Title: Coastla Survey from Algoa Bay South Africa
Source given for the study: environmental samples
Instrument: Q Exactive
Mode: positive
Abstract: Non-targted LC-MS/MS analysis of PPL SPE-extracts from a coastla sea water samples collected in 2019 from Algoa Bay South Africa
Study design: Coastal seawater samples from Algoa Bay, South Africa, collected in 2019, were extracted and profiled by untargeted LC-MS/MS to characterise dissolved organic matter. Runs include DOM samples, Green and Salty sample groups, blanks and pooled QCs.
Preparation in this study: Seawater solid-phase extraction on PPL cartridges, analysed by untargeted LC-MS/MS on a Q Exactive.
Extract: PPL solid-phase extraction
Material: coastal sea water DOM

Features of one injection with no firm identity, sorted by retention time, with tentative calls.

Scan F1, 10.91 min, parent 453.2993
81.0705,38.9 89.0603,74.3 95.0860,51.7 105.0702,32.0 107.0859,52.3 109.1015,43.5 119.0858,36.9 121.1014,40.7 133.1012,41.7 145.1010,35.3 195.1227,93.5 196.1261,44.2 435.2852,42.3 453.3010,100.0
Tentative composition C29H41O4+. (p = 0.84).
Peak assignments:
- 453.3010 = C29H41O4+ (precursor)
- 119.0858 = C9H11+
- 109.1015 = C8H13+
- 107.0859 = C8H11+
- 105.0702 = C8H9+
- 95.0860 = C7H11+
- 81.0705 = C6H9+

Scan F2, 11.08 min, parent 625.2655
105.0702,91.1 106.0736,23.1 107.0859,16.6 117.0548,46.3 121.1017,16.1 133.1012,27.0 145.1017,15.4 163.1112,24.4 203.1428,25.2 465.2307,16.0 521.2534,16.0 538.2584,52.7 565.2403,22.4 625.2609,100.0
Small ions: 117.0548 C5H9O3+, 107.0859 C8H11+, 105.0702 C8H9+. Formula candidates: C35H37N4O7+, score 0.17.

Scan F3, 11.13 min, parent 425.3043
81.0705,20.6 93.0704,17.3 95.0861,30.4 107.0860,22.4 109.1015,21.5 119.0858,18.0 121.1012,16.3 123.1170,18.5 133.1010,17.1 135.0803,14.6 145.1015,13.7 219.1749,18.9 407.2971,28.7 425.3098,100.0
Small ions: 123.1170 C9H15+, 119.0858 C9H11+, 109.1015 C8H13+, 107.0860 C8H11+, 95.0861 C7H11+, 93.0704 C7H9+.

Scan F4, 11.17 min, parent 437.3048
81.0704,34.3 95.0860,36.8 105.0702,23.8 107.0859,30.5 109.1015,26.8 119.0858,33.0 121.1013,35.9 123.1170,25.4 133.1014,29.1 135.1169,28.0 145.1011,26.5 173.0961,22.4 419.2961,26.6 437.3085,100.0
Losses from the precursor: H2O to 419.2961. Small ions: 135.1169 C10H15+, 123.1170 C9H15+, 119.0858 C9H11+, 109.1015 C8H13+, 107.0859 C8H11+, 105.0702 C8H9+, 95.0860 C7H11+.

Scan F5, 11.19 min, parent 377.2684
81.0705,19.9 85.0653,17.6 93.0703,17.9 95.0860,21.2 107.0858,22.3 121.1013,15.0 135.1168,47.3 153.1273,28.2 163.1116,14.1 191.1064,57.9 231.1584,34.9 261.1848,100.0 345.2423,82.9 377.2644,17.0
C23H37O4+; most likely C23H36O4 as [M+H]+. No structure assigned. (p = 0.87).
Peak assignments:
- 345.2423 = C22H33O3+
- 261.1848 = C17H25O2+
- 231.1584 = C12H23O4+
- 191.1064 = C12H15O2+
- 163.1116 = C11H15O+
- 153.1273 = C10H17O+
- 135.1168 = C10H15+
- 107.0858 = C8H11+
- 95.0860 = C7H11+
- 93.0703 = C7H9+
- 85.0653 = C5H9O+
- 81.0705 = C6H9+

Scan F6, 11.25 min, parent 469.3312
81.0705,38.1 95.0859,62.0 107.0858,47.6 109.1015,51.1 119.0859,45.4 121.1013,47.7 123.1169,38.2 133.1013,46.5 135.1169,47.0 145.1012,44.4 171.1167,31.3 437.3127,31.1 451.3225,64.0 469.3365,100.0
Losses from the precursor: H2O to 451.3225. Small ions: 171.1167 C13H15+, 135.1169 C10H15+, 123.1169 C9H15+, 119.0859 C9H11+, 109.1015 C8H13+, 107.0858 C8H11+, 95.0859 C7H11+.

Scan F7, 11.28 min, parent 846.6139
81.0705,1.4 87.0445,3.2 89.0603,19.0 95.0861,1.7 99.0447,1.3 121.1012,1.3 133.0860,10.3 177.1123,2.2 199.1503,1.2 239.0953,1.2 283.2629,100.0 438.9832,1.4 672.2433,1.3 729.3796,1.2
Likely CCCCCCCCCCCCCCCC(=O)OCCOCCOCCOCCOCCOCCOCCOCCOCCOCCOCCOCCOCCO or a close isomer (C42H84O15, [M+NH4]+). Likely class: Fatty Acyls. (p = 0.73).
Peak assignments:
- 283.2629 = C18H35O2+
- 89.0603 = C4H9O2+
Possible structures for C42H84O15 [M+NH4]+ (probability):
- CCCCCCCCCCCCCCCC(=O)OCCOCCOCCOCCOCCOCCOCCOCCOCCOCCOCCOCCOCCO: 0.73
- other: 0.27

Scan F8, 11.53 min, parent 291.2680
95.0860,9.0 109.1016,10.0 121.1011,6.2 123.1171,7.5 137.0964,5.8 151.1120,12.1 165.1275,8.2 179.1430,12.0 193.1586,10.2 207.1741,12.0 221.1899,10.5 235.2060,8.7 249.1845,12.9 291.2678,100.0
Ion formula C20H35O+; adduct and structure open. (p = 1.00).
Peak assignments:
- 291.2678 = C20H35O+ (precursor)
- 235.2060 = C16H27O+
- 221.1899 = C15H25O+
- 207.1741 = C14H23O+
- 193.1586 = C13H21O+
- 179.1430 = C12H19O+
- 165.1275 = C11H17O+
- 151.1120 = C10H15O+
- 137.0964 = C9H13O+
- 123.1171 = C9H15+
- 109.1016 = C8H13+
- 95.0860 = C7H11+
